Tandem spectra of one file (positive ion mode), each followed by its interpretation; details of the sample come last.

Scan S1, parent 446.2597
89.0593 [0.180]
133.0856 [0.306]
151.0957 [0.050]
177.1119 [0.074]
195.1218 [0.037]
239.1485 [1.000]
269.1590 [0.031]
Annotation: Candidate ion formulas, none certain: C18H40NO11+ (88% of fragment height). Top candidate: [M+NH4]+ of C18H36O11. If C18H40NO11+: assigned ions: 239.1485 C10H23O6+, 177.1119 C8H17O4+, 151.0957 C6H15O4+, 89.0593 C4H9O2+. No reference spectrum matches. Retention 0.7 min.

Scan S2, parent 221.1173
137.0587 [0.018]
147.0794 [0.021] C10H11O+ loss of C3H6O2
147.1155 [0.021] C11H15+ loss of C2H2O3
151.0744 [0.022] C9H11O2+ loss of C4H6O
158.0582 [0.020]
161.0585 [0.034] C10H9O2+ loss of C3H8O
161.0949 [0.045] C11H13O+ loss of C2H4O2
163.0738 [0.022]
165.0540 [0.488] C9H9O3+ loss of C4H8
165.0888 [0.021]
175.0739 [0.039] C11H11O2+ loss of C2H6O
175.0854 [0.126]
175.1108 [0.057] C12H15O+ loss of CH2O2
176.1048 [0.018]
179.1059 [0.348] C11H15O2+ loss of C2H2O
193.0617 [0.017]
193.0970 [0.033]
193.1208 [0.047] C12H17O2+ loss of CO
203.0676 [0.022]
203.0822 [0.072]
203.1046 [0.114]
221.1156 [1.000] C13H17O3+ (precursor)
Annotation: Best ion formula, uncertain: C13H17O3+. Estimated probability 0.70. Retention 1.2 min.

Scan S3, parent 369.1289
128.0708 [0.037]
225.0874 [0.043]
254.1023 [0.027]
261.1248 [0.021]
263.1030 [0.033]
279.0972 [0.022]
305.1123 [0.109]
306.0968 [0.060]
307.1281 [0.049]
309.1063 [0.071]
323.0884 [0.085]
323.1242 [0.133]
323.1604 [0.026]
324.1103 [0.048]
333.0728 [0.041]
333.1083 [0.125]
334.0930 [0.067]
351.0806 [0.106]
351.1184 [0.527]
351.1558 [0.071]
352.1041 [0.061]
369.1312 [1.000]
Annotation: Neutral losses: H2O to 351.1184, C2H4O2 to 309.1063, CH2O2 + H2O to 305.1123. No confident formula. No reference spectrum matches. Retention 1.0 min.

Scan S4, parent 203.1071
78.8783 [0.017]
81.0240 [0.017]
95.1299 [0.017]
112.9322 [0.016]
117.8976 [0.021]
133.0646 [0.018] C9H9O+ loss of C4H6O
138.8866 [0.016]
141.8518 [0.018]
143.0855 [0.027] C11H11+ loss of C2H4O2
147.0804 [0.040] C10H11O+ loss of C3H4O
147.1172 [0.021] C11H15+ loss of C2O2
158.9848 [0.028]
161.0956 [0.292] C11H13O+ loss of C2H2O
164.1624 [0.025]
175.0386 [0.028]
175.0753 [0.051] C11H11O2+ loss of C2H4
175.1118 [0.084] C12H15O+ loss of CO
185.0965 [0.037]
185.1314 [0.032]
190.7950 [0.018]
203.1059 [1.000] C13H15O2+ (precursor)
Annotation: Best ion formula, uncertain: C13H15O2+. This scan alone may not settle the call. Estimated probability 0.90. Retention 0.4 min.

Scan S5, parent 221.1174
71.0368 [0.014]
78.0852 [0.015]
111.0805 [0.016] C7H11O+
121.0646 [0.034] C8H9O+
137.0597 [0.032] C8H9O2+ loss of C5H8O
151.0753 [0.016] C9H11O2+ loss of C4H6O
161.0961 [0.035] C11H13O+ loss of C2H4O2
161.1324 [0.016]
165.0542 [0.365] C9H9O3+ loss of C4H8
170.9240 [0.014]
175.0757 [0.024] C11H11O2+ loss of C2H6O
175.1118 [0.048] C12H15O+ loss of CH2O2
175.1481 [0.032]
176.1035 [0.017]
179.1062 [0.293] C11H15O2+ loss of C2H2O
193.0863 [0.017]
193.1221 [0.038] C12H17O2+ loss of CO
199.0291 [0.015]
203.0703 [0.033]
203.1065 [0.081] C13H15O2+ loss of H2O
203.1434 [0.026]
221.1163 [1.000] C13H17O3+ (precursor)
Annotation: Likely formula C13H16O3 ([M+H]+, ion C13H17O3+). Estimated probability 0.78. Retention 0.2 min.

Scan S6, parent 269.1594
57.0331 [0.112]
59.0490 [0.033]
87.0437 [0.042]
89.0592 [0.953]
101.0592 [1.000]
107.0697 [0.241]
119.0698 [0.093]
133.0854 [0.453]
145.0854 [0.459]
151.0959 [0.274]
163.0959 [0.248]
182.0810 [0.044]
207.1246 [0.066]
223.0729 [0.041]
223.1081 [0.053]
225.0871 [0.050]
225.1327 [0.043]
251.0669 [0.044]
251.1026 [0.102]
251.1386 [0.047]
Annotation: Candidate ion formulas, none certain: C11H25O7+ (76% of fragment height). Top candidate: [M+H]+ of C11H24O7. If C11H25O7+: assigned ions: 225.1327 C9H21O6+, 163.0959 C7H15O4+, 151.0959 C6H15O4+, 145.0854 C7H13O3+, 119.0698 C5H11O3+, 107.0697 C4H11O3+, 101.0592 C5H9O2+, 89.0592 C4H9O2+, 87.0437 C4H7O2+, 57.0331 C3H5O+. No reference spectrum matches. Retention 1.0 min.

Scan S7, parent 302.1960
102.0909 [0.529] C5H12NO+
103.0941 [0.022]
123.1164 [0.197] C9H15+
128.1066 [0.022] C7H14NO+
162.0757 [0.018]
184.1691 [0.020]
202.1069 [0.048] C9H16NO4+
302.1956 [1.000] C15H28NO5+ (precursor)
Annotation: Tentatively CC1(C)CC(OC(=O)CCC(=O)O)CC(C)(C)N1CCO or a related isomer (C15H27NO5, [M+H]+). Estimated probability 0.51. Retention 0.6 min.
Ranked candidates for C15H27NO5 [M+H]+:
- 0.30 CC1(C)CC(O)CC(C)(C)N1CCOC(=O)CCC(=O)O
- 0.30 CC1(C)CC(OC(=O)CCC(=O)O)CC(C)(C)N1CCO
- 0.40 not listed

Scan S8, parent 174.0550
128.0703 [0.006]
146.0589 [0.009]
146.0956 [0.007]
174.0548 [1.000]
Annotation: Likely formula C10H7NO2 ([M+H]+, ion C10H8NO2+). Retention 1.0 min.

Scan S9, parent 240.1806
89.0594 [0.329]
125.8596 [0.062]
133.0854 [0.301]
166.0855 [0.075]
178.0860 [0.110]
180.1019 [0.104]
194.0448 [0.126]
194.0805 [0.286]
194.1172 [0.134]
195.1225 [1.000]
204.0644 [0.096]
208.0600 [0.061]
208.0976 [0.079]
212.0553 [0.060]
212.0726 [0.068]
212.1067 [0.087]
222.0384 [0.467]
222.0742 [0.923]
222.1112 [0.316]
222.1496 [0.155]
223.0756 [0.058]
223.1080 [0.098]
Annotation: [M+NH4]+ of C10H22O5; best candidate, uncertain: 3,6,9,12-Tetraoxatetradecan-1-ol, CCOCCOCCOCCOCCO. Retention 1.2 min.

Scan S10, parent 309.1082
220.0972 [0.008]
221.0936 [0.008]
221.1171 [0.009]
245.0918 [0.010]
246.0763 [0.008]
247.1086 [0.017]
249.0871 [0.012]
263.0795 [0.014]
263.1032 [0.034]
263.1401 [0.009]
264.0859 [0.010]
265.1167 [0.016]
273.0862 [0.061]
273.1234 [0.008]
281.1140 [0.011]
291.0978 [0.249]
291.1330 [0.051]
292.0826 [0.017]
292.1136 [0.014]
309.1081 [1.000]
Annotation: The ion is C14H17N2O6+. Retention 1.2 min.

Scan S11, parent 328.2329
61.9079 [0.060]
89.0592 [0.711] C4H9O2+
101.0561 [0.057]
132.1108 [0.065]
133.0853 [1.000]
137.9551 [0.062]
158.1169 [0.345] C8H16NO2+
176.1269 [0.303] C8H18NO3+
177.1118 [0.335] C8H17O4+
180.8117 [0.060]
195.1226 [0.155] C8H19O5+
196.9219 [0.065]
200.2392 [0.062]
202.9754 [0.067]
283.1744 [0.777] C12H27O7+ loss of C2H7N
289.1037 [0.070]
291.1346 [0.131]
Annotation: Best ion formula, uncertain: C14H34NO7+. Class: Organooxygen compounds. Estimated probability 0.90. Retention 0.7 min.

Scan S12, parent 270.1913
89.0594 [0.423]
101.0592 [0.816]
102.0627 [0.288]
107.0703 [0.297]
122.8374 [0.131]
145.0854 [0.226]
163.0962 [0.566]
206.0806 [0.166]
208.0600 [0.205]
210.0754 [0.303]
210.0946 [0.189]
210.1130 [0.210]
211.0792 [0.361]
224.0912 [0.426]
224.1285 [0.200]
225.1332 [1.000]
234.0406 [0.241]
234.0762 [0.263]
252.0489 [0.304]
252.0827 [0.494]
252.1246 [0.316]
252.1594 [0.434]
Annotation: Neutral losses: C2H7N to 225.1332. Small ions: 107.0703 C4H11O3+. No confident formula. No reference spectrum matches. Retention 1.2 min.

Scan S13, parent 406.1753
84.0437 [0.268] C4H6NO+
101.0701 [0.182] C4H9N2O+
104.0518 [0.191] C4H10NS+
128.0813 [0.237] C5H10N3O+
129.0654 [0.495] C5H9N2O2+
146.0918 [0.323] C5H12N3O2+
150.0575 [0.735] C5H12NO2S+
195.0752 [0.177] C9H11N2O3+
211.1185 [0.506] C9H15N4O2+
212.1027 [0.469] C9H14N3O3+
239.1131 [0.758] C10H15N4O3+
240.0973 [1.000] C10H14N3O4+
257.1234 [0.278] C10H17N4O4+
260.1057 [0.261] C10H18N3O3S+
261.0891 [0.666] C10H17N2O4S+
278.1146 [0.247]
342.1014 [0.152]
360.1134 [0.234]
362.1324 [0.178]
371.1365 [0.260] C15H23N4O5S+ loss of H2O + NH3
388.1063 [0.381]
388.1589 [0.769]
Annotation: Tentatively Gln-Gln-Met, CSCCC(NC(=O)C(CCC(N)=O)NC(=O)C(N)CCC(N)=O)C(=O)O or a related isomer (C15H27N5O6S, [M+H]+). Class: Polypeptides. Estimated probability 0.52. Retention 1.0 min.
Ranked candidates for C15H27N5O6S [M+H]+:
- 0.52 Gln-Gln-Met, CSCCC(NC(=O)C(CCC(N)=O)NC(=O)C(N)CCC(N)=O)C(=O)O
- 0.48 not listed

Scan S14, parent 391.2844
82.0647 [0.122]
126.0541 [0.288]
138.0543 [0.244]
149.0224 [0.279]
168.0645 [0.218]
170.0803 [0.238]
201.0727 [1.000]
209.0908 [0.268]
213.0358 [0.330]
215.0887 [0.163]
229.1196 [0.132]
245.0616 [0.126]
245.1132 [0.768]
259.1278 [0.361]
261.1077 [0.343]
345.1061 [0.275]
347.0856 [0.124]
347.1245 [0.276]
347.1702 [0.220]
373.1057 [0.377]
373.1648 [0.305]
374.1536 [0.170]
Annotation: Best ion formula, uncertain: C24H39O4+. Retention 0.8 min.

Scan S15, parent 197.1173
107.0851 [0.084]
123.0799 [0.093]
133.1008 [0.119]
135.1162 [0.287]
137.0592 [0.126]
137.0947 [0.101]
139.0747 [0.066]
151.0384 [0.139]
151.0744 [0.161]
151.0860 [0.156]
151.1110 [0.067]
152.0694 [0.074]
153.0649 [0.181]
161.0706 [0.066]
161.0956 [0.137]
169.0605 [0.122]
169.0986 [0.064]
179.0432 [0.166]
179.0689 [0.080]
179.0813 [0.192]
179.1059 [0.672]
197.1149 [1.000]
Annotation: Neutral losses: H2O to 179.1059, 2 H2O to 161.0956, C2H6O to 151.0744, C2H4O2 to 137.0947. Candidate ion formulas, none certain: C11H17O3+ (53% of fragment height). If C11H17O3+: main product ions: 179.1059 C11H15O2+, 161.0956 C11H13O+, 151.1110 C10H15O+, 151.0744 C9H11O2+, 139.0747 C8H11O2+, 137.0947 C9H13O+, 137.0592 C8H9O2+, 135.1162 C10H15+, 123.0799 C8H11O+, 107.0851 C8H11+. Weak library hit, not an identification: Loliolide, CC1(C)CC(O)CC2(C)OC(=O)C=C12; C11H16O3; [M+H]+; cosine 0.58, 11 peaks. Retention 0.8 min.

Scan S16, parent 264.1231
54.0173 [0.005]
144.0652 [0.063] C6H10NO3+
190.0709 [0.011]
204.1028 [0.007]
218.0803 [0.017] C12H12NO3+ loss of C2H6O
218.1190 [0.010]
220.1338 [0.005]
236.0920 [0.007]
246.0418 [0.007]
246.0753 [0.022]
246.1111 [0.034] C14H16NO3+ loss of H2O
246.1497 [0.008]
247.1088 [0.008]
264.1220 [1.000] C14H18NO4+ (precursor)
Annotation: Best ion formula, uncertain: C14H18NO4+. Estimated probability 0.81. Retention 1.0 min.
Ranked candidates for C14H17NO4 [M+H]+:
- 0.10 2-morpholin-4-yl-4-oxo-4-phenylbutanoic acid, O=C(CC(C(=O)O)N1CCOCC1)c1ccccc1
- 0.03 O=C(O)C1CCCN1C(Cc1ccccc1)C(=O)O
- 0.87 not listed

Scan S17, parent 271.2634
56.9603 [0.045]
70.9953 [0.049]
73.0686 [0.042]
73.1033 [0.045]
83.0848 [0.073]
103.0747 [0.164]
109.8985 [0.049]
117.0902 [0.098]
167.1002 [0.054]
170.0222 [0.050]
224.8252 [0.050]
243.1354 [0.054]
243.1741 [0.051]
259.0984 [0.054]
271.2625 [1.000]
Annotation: Likely formula C17H34O2 ([M+H]+, ion C17H35O2+). Retention 0.2 min.

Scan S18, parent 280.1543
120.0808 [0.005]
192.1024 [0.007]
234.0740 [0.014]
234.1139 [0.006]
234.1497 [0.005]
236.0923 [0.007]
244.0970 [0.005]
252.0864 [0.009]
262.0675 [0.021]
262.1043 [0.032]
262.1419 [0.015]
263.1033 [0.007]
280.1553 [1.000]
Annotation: Neutral losses: H2O to 262.1419. Small ions: 120.0808 C8H10N+. Often a marker: 120.0808 (phenylalanine immonium); isomers are possible. No confident formula. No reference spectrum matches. Retention 1.3 min.

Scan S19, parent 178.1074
51.9648 [0.016]
58.0648 [0.019] C3H8N+
59.9954 [0.016]
72.8761 [0.019]
91.0532 [0.022]
118.0857 [0.178] C5H12NO2+ loss of C2H4O2
119.0485 [0.035]
122.0954 [0.029]
125.8774 [0.018]
132.0646 [0.030] C5H10NO3+ loss of C2H6O
136.0381 [0.027]
136.0748 [0.063]
140.8853 [0.016]
142.0859 [0.028] C7H12NO2+ loss of 2 H2O
146.0798 [0.040] C6H12NO3+ loss of CH4O
150.0541 [0.051]
150.0901 [0.065]
152.9730 [0.017]
160.0380 [0.018]
160.0752 [0.077]
160.0958 [0.135] C7H14NO3+ loss of H2O
178.1064 [1.000] C7H16NO4+ (precursor)
Annotation: Likely formula C7H15NO4 ([M+H]+, ion C7H16NO4+). Estimated probability 0.81. Retention 0.6 min.
Ranked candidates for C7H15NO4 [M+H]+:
- 0.17 CC(CO)NC(C(=O)O)C(C)O
- 0.07 CC(NCCCC(=O)O)C(O)O
- 0.06 CC(NC(C)(C)C(=O)O)C(O)O
- 0.03 CC(CC(=O)O)NC(C)C(O)O (in silico)
- 0.67 not listed

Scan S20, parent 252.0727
136.0613 [0.127] C5H6N5+
162.0770 [0.171] C7H8N5+ loss of C2H2O4
178.0855 [0.006]
188.0562 [0.051] C8H6N5O+ loss of CH2O2 + H2O
192.0511 [0.105] C7H6N5O2+ loss of C2H4O2
192.1005 [0.007]
193.0966 [0.010]
206.0666 [0.151] C8H8N5O2+ loss of CH2O2
206.1022 [0.005]
216.0499 [0.009] C9H6N5O2+ loss of 2 H2O
223.1070 [0.006]
224.1147 [0.123]
234.0604 [0.155] C9H8N5O3+ loss of H2O
234.1115 [0.050]
252.0713 [1.000] C9H10N5O4+ (precursor)
Annotation: [M+H]+ of C9H9N5O4; best candidate, uncertain: 2-(9H-purin-6-ylamino)butanedioic acid, O=C(O)CC(Nc1ncnc2[nH]cnc12)C(=O)O. Class: Carboxylic acids and derivatives. Estimated probability 0.67. Retention 0.8 min.
Ranked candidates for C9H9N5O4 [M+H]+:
- 0.67 2-(9H-purin-6-ylamino)butanedioic acid, O=C(O)CC(Nc1ncnc2[nH]cnc12)C(=O)O
- 0.33 not listed

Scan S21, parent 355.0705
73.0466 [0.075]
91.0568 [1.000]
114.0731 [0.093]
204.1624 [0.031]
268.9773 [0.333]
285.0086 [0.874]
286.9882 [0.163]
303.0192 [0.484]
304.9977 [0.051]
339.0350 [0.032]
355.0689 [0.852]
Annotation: Likely siloxane background ion. This scan alone may not settle the call. Estimated probability 0.93. Retention 0.3 min.

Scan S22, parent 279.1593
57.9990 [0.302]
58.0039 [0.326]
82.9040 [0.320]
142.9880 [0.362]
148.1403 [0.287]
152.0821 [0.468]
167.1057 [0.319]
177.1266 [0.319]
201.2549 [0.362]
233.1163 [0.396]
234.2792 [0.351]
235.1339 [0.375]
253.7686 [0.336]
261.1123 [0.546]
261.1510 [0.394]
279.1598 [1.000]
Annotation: Best ion formula, uncertain: C16H23O4+. Retention 0.5 min.

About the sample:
Source given for the study: environmental samples
Mass spectrometer: LTQ Orbitrap Elite
Method: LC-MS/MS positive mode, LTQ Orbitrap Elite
Extract: PPL solid-phase extraction
Latitude and longitude as deposited: 32.58 N, 117.13 W
Setting: surf zone
Site: Imperial Beach
Material: seawater or river water
Project: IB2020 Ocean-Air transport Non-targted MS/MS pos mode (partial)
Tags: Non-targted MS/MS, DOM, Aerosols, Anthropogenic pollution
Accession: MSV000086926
